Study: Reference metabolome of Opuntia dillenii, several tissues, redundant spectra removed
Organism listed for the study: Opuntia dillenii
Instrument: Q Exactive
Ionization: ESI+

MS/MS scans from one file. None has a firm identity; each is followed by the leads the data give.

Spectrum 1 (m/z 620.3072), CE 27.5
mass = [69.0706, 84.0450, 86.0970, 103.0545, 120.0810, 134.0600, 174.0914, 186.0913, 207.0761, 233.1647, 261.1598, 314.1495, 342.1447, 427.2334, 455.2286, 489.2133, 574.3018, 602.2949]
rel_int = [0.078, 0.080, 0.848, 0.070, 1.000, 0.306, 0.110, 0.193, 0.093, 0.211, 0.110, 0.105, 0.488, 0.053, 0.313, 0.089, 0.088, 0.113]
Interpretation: Likely formula C33H41N5O7 ([M+H]+, ion C33H42N5O7+). Estimated probability 0.83.
Peaks: 574.3018 C32H40N5O5+; 489.2133 C27H29N4O5+; 455.2286 C24H31N4O5+; 427.2334 C23H31N4O4+; 342.1447 C18H20N3O4+; 314.1495 C17H20N3O3+; 261.1598 C15H21N2O2+; 233.1647 C14H21N2O+; 207.0761 C10H11N2O3+; 186.0913 C12H12NO+; 174.0914 C11H12NO+; 134.0600 C8H8NO+; 120.0810 C8H10N+; 103.0545 C8H7+; 86.0970 C5H12N+; 84.0450 C4H6NO+; 69.0706 C5H9+

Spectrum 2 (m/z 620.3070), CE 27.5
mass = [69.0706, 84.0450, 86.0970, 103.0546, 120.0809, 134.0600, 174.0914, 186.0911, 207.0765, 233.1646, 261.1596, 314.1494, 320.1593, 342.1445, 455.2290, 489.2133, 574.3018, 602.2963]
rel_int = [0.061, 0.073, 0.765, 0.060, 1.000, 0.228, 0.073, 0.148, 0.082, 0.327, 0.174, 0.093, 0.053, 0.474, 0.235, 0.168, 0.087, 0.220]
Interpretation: Likely formula C33H41N5O7 ([M+H]+, ion C33H42N5O7+). Estimated probability 0.83.
Peaks: 602.2963 C33H40N5O6+; 574.3018 C32H40N5O5+; 489.2133 C27H29N4O5+; 455.2290 C24H31N4O5+; 342.1445 C18H20N3O4+; 314.1494 C17H20N3O3+; 261.1596 C15H21N2O2+; 233.1646 C14H21N2O+; 207.0765 C10H11N2O3+; 186.0911 C12H12NO+; 174.0914 C11H12NO+; 134.0600 C8H8NO+; 120.0809 C8H10N+; 103.0546 C8H7+; 86.0970 C5H12N+; 84.0450 C4H6NO+; 69.0706 C5H9+

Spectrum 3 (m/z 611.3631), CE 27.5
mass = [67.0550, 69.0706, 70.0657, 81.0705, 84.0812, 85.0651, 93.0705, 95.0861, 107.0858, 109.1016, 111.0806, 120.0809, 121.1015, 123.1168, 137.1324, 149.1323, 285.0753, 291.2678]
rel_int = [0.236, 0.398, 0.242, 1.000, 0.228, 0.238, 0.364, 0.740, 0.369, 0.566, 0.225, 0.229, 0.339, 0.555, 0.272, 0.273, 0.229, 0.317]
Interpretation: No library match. No confident formula. By mass alone: 149.1323 C11H17+, 137.1324 C10H17+, 123.1168 C9H15+, 121.1015 C9H13+, 120.0809 C8H10N+, 111.0806 C7H11O+, 109.1016 C8H13+, 107.0858 C8H11+, 95.0861 C7H11+, 93.0705 C7H9+, 85.0651 C5H9O+, 84.0812 C5H10N+, 81.0705 C6H9+, 70.0657 C4H8N+. Possible markers: 120.0809 (phenylalanine immonium), 84.0812 (lysine or pipecolate immonium), 70.0657 (proline immonium).
